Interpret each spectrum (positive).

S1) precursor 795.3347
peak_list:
- [409.162, 100, "C22H26NaO6+"]
- [795.332, 14, "precursor"]
- [387.180, 12, "C22H27O6+"]
- [404.206, 6]
- [790.378, 3]
What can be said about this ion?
Likely formula C22H26O6 ([2M+Na]+, ion C44H52NaO12+). This ion alone may not settle the call. It comes off at 0.5 min.

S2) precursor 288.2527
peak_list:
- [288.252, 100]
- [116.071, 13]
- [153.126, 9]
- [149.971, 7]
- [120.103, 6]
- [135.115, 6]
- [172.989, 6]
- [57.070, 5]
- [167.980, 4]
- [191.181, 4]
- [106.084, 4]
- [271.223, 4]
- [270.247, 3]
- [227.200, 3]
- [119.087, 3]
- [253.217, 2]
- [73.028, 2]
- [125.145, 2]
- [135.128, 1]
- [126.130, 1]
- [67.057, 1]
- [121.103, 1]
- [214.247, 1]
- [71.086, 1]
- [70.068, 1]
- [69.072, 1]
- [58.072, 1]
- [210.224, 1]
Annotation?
[M+H]+ of C16H33NO3; a weak lead is Lauryl diethanolamide, CCCCCCCCCCCC(=O)N(CCO)CCO or something close to it. It comes off at 0.9 min.

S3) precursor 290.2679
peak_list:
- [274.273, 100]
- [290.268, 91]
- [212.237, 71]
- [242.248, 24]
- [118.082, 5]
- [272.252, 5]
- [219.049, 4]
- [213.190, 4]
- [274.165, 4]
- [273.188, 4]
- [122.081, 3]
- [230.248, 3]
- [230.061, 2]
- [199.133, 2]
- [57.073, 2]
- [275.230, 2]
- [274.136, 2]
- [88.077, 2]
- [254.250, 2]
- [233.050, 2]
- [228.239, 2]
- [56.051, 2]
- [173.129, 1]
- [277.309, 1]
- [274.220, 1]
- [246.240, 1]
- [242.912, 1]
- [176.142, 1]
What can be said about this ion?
The ion is C16H36NO3+. It comes off at 1.0 min.

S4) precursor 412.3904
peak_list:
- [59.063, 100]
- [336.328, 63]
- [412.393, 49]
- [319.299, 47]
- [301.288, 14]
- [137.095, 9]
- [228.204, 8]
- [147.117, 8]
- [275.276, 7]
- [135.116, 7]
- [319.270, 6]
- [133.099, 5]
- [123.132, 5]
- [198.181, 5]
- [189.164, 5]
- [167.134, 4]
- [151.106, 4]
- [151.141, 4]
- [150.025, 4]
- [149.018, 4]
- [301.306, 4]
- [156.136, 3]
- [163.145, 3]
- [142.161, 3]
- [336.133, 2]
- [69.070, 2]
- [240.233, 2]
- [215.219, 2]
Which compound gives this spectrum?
Small ions: 147.117 C11H15+, 135.116 C10H15+. No confident formula. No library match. It comes off at 2.0 min.

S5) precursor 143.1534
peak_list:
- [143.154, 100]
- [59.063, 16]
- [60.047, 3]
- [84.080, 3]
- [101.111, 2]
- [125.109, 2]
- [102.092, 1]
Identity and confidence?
Neutral losses: C3H9N to 84.080. Small ions: 84.080 C5H10N+. No confident formula. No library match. It comes off at 4.1 min.

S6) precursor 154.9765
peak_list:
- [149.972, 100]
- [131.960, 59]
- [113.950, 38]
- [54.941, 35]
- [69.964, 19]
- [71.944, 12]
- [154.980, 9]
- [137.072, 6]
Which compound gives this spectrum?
Reads as inorganic or metal-containing ion. It comes off at 4.2 min.

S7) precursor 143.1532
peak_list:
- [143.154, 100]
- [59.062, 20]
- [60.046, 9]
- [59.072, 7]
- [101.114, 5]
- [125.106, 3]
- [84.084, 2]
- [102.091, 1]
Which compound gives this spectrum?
Ion formula probably C8H19N2+. It comes off at 4.9 min.

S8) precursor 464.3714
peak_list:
- [464.374, 100, "precursor"]
- [419.315, 39, "C26H43O4+"]
- [149.023, 30, "C8H5O3+"]
- [74.098, 16]
- [171.138, 12, "C10H19O2+"]
- [275.164, 5]
- [293.174, 5, "C17H25O4+"]
- [167.034, 3, "C8H7O4+"]
- [71.088, 3]
- [209.081, 2, "C11H13O4+"]
- [191.068, 2]
- [199.042, 2]
What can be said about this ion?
Ion formula probably C28H50NO4+. A better scan would help confirm this. It comes off at 5.0 min.

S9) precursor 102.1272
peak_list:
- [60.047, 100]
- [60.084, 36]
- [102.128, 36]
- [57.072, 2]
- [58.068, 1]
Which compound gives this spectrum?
Ion formula probably C6H16N+. Some main peaks are unassigned, so the spectrum may be mixed. It comes off at 6.6 min.

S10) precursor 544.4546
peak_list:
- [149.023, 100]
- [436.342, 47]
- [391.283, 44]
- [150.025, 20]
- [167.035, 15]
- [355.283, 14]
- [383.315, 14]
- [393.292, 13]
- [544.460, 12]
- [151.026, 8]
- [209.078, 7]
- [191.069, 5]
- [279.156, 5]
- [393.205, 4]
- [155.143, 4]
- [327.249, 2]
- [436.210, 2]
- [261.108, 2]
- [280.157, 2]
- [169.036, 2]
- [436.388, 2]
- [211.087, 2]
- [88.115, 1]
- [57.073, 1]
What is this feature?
Ion formula probably C31H62NO6+. A better scan would help confirm this. It comes off at 6.7 min.

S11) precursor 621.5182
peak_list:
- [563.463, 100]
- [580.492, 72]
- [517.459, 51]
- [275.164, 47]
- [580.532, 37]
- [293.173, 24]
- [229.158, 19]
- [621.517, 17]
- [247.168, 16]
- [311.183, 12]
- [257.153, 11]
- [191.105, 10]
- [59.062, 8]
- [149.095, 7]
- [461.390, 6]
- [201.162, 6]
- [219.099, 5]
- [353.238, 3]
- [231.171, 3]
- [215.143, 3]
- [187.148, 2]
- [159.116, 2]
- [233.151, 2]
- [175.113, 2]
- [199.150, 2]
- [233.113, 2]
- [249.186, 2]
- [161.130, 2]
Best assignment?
The ion is C37H69N2O5+. This ion alone may not settle the call. It comes off at 6.8 min.

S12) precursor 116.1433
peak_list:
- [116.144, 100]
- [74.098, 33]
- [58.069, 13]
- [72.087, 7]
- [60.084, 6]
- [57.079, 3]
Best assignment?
Ion formula probably C7H18N+. This spectrum alone may not be enough to confirm it. It comes off at 7.1 min.

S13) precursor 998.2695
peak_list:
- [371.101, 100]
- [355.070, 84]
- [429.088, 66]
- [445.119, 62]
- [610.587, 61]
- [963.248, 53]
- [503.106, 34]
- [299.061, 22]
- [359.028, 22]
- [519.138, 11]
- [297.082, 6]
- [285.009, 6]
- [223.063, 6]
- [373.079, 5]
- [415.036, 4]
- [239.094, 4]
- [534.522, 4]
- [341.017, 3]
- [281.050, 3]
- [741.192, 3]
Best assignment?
Reads as siloxane background ion. It comes off at 7.2 min.

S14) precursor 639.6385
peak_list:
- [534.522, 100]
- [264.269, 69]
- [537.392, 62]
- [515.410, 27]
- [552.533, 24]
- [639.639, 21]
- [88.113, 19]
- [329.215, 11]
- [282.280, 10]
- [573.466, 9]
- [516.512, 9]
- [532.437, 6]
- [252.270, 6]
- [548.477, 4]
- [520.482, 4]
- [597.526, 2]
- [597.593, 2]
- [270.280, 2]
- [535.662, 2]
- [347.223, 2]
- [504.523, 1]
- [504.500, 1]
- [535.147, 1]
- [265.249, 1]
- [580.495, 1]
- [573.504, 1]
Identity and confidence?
Reads as inorganic or metal-containing ion. A better scan would help confirm this. It comes off at 7.3 min.

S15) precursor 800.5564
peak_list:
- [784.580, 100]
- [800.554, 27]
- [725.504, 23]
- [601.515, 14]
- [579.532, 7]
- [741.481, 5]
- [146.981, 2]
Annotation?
Ion formula probably C45H80NNaO7P+. This ion alone may not settle the call. Some main peaks are unassigned, so the spectrum may be mixed. It comes off at 7.5 min.

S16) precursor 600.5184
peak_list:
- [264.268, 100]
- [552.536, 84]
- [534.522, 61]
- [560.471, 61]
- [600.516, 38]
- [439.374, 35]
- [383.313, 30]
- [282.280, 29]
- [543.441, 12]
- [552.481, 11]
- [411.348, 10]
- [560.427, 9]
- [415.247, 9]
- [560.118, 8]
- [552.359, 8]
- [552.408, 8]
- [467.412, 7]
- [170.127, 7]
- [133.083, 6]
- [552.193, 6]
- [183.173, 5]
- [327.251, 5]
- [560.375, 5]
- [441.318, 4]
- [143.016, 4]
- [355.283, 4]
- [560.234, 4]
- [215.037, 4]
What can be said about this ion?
Ion formula probably C35H70NO6+. It comes off at 7.9 min.

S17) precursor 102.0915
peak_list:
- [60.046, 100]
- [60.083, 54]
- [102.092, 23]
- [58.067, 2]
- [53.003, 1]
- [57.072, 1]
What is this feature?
Ion formula probably C5H12NO+. Some main peaks are unassigned, so the spectrum may be mixed. It comes off at 8.1 min.

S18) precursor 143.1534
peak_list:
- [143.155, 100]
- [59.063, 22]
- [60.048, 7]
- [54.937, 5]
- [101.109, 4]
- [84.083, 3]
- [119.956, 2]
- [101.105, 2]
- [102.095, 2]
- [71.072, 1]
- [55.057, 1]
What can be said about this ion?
Likely formula C8H18N2 ([M+H]+, ion C8H19N2+). It comes off at 8.6 min.

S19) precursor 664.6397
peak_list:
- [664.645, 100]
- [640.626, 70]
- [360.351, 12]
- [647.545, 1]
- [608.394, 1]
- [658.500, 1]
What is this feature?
Reads as inorganic or metal-containing ion. It comes off at 9.4 min.

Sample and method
Run type: pooled QC
Dataset: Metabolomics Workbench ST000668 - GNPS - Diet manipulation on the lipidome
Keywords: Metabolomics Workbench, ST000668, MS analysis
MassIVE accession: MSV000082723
